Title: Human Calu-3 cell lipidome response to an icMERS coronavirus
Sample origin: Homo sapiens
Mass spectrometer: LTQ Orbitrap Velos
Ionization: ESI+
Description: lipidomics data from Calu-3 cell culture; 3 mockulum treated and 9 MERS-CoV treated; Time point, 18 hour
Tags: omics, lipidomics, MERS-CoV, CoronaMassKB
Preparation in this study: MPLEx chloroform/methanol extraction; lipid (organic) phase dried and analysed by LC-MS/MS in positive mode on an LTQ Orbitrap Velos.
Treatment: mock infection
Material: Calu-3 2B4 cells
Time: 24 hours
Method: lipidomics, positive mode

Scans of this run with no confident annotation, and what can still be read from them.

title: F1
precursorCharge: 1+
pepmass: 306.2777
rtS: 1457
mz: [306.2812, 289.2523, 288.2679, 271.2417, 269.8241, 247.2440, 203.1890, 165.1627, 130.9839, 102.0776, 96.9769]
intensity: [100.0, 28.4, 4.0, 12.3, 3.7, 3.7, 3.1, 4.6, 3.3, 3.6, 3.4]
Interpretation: Neutral losses: NH3 to 289.2523, H2O to 288.2679, H2O + NH3 to 271.2417. Tentative formulas, best first: C20H36NO+ (45% of fragment height). Top candidate: [M+H]+ of C20H35NO. If C20H36NO+: peaks explained: 289.2523 C20H33O+, 288.2679 C20H34N+, 271.2417 C20H31+, 165.1627 C12H21+. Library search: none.

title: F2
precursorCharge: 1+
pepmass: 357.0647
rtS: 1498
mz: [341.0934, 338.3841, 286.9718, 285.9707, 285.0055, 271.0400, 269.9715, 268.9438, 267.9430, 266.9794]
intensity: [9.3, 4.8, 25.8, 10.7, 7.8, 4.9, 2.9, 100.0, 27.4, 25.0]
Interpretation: Likely inorganic or metal-containing ion.

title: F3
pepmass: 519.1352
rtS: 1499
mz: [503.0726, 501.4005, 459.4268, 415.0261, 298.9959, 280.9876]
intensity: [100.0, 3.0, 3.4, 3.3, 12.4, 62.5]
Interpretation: Likely siloxane background ion. A better scan would help confirm this.

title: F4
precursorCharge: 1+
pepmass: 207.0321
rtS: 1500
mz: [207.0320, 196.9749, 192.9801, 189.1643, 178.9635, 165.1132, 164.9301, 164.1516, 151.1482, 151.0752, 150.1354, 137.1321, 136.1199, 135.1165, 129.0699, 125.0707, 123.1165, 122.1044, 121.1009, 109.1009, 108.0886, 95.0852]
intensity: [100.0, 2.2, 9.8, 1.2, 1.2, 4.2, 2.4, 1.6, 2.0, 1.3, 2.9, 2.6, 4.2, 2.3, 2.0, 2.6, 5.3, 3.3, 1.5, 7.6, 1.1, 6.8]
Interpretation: Formula: undetermined. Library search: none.

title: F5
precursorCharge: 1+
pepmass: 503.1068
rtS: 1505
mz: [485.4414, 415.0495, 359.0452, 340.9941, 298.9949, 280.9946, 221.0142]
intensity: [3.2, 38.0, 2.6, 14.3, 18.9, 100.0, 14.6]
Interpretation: Likely siloxane background ion. A better scan would help confirm this.

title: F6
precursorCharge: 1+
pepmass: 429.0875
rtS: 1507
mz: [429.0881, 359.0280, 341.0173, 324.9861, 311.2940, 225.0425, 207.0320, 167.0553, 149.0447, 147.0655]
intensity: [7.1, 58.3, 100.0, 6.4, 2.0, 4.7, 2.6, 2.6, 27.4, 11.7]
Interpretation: Likely siloxane background ion.

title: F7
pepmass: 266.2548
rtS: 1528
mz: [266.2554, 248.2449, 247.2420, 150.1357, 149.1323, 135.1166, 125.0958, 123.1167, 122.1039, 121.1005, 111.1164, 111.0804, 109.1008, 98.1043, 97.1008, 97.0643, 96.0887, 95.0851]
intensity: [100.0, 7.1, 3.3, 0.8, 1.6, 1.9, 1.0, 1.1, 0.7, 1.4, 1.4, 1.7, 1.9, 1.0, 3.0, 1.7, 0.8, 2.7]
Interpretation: Neutral losses: H2O to 248.2449. Formula: undetermined. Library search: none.

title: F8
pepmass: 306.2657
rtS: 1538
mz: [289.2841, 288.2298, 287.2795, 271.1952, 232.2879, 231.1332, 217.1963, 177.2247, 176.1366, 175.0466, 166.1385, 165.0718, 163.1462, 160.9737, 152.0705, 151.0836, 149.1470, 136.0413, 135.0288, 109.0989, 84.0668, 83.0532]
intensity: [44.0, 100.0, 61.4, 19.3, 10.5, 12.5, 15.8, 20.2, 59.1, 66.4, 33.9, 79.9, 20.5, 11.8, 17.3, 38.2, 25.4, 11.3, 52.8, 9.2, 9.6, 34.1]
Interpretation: Neutral losses: C5H7NO3 to 177.2247. Formula: undetermined. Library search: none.

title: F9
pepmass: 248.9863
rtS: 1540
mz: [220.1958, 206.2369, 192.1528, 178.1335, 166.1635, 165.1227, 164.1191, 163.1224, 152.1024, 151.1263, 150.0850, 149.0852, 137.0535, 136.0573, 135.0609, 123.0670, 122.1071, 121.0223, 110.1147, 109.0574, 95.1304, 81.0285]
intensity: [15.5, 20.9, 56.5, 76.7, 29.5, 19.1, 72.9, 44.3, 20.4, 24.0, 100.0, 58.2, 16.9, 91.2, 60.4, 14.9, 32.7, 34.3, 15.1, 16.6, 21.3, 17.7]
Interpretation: Formula: undetermined. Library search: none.

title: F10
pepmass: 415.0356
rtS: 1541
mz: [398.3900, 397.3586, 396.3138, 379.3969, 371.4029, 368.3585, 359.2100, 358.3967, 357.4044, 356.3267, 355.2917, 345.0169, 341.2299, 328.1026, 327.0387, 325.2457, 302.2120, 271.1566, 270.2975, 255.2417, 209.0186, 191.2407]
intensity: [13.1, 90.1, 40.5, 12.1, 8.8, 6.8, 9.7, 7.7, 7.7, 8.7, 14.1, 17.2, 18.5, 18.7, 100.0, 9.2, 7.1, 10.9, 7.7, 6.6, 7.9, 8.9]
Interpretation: Likely inorganic or metal-containing ion. A better scan would help confirm this.

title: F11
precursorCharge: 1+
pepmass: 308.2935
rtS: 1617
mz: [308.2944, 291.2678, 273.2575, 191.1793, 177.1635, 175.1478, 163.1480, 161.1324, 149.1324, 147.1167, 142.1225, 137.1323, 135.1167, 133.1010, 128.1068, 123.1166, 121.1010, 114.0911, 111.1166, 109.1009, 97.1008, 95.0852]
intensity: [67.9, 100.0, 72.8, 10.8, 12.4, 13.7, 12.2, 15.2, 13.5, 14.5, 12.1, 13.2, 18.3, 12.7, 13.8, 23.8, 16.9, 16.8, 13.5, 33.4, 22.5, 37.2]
annotation: ["C20H38NO+ (precursor)", "C20H35O+ (NH3 lost)", "C20H33+ (H2O + NH3 lost)", "C14H23+", "C13H21+", null, "C12H19+", "C12H17+", "C11H17+", "C11H15+", "C8H16NO+", "C10H17+", "C10H15+", "C10H13+", "C7H14NO+", "C9H15+", "C9H13+", "C6H12NO+", "C8H15+", "C8H13+", "C7H13+", "C7H11+"]
Interpretation: Probably FA 20:2 amide, C20H37NO, as [M+H]+.

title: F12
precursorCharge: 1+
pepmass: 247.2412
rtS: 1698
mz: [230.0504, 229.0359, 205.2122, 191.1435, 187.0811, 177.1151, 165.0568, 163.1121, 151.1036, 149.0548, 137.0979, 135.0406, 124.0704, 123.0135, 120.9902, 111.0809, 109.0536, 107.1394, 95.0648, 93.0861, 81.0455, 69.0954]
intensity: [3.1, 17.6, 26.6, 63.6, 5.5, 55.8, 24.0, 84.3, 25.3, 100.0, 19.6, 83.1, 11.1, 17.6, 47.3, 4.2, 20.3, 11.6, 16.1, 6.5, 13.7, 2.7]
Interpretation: Composition C18H31+; not identified further. A better scan would help confirm this. Some main peaks are unassigned, so the spectrum may be mixed.

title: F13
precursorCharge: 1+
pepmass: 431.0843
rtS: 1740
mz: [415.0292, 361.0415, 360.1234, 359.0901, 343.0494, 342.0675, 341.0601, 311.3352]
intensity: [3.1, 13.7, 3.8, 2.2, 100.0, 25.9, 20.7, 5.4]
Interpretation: Tentative formulas, best first: C15H19N4O9S+ (55% of fragment height). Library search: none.

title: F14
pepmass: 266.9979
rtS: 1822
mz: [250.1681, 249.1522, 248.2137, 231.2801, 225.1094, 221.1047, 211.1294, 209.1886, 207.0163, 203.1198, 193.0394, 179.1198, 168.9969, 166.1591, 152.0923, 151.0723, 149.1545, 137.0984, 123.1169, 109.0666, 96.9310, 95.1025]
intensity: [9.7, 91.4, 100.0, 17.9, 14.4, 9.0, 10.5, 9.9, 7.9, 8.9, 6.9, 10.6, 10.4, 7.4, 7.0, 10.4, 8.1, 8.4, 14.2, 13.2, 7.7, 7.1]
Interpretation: Formula: undetermined. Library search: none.

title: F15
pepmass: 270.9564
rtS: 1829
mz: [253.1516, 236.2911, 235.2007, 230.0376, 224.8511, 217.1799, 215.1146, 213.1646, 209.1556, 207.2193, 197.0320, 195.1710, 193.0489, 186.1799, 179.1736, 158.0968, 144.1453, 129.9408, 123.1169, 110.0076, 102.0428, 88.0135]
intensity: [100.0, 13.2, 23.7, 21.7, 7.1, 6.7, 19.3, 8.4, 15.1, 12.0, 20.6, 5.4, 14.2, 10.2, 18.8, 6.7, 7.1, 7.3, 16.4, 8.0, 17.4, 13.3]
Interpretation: Formula: undetermined. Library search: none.

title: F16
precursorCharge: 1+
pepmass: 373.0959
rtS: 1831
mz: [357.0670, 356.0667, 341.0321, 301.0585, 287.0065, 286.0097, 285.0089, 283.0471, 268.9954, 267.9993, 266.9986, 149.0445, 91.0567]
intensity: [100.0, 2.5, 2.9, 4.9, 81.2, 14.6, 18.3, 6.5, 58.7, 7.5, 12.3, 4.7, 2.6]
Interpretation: Tentative formulas, best first: C13H17N4O9+ (33% of fragment height). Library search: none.

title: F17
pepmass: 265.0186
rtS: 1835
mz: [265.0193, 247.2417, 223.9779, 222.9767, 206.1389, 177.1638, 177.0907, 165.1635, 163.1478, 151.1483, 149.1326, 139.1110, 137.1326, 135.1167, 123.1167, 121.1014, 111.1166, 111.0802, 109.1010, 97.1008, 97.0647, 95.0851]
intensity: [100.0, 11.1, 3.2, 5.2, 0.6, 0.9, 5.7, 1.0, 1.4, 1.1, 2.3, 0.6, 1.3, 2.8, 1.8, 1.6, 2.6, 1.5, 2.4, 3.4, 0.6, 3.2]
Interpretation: Formula: undetermined. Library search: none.

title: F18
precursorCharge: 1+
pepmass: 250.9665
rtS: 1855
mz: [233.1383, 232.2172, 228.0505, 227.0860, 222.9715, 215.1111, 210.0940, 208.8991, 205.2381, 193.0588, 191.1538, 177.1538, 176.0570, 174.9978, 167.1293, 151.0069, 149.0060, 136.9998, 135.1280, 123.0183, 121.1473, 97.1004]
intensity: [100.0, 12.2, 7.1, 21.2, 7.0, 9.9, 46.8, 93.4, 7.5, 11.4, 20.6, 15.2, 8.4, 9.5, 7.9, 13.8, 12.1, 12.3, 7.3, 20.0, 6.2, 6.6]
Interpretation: Formula: undetermined. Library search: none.

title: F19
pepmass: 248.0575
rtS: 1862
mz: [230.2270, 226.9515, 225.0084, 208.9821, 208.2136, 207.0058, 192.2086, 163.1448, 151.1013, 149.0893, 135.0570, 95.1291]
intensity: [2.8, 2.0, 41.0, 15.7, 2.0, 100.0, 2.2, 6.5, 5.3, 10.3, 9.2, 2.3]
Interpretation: Likely siloxane background ion. A better scan would help confirm this.

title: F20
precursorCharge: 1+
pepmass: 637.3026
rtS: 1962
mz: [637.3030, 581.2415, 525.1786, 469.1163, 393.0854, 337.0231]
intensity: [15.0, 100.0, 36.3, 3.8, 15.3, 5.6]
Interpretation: Neutral losses: C4H8 to 581.2415. Tentative formulas, best first: C29H49O15+ (100% of fragment height). Top candidate: [M+H]+ of C29H48O15. If C29H49O15+: fragments: 581.2415 C25H41O15+, 525.1786 C21H33O15+, 393.0854 C11H21O15+, 337.0231 C7H13O15+. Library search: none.

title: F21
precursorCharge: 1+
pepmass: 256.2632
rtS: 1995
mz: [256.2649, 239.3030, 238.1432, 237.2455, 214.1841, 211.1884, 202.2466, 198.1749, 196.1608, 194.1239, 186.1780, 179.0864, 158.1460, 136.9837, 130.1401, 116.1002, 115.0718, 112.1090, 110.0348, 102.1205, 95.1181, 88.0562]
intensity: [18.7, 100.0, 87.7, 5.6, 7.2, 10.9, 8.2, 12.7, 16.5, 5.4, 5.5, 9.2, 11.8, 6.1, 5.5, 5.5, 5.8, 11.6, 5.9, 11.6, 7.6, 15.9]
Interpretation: Tentative composition C16H34NO+. A better scan would help confirm this. Some main peaks are unassigned, so the spectrum may be mixed.

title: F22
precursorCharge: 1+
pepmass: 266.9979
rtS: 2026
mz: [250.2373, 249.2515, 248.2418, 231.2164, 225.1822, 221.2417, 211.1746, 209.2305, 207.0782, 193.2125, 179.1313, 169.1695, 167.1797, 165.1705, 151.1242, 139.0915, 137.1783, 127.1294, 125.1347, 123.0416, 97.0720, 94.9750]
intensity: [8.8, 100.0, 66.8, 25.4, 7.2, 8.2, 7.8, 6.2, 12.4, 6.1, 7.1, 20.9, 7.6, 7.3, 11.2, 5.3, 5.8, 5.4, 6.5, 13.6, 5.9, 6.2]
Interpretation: Formula: undetermined. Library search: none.
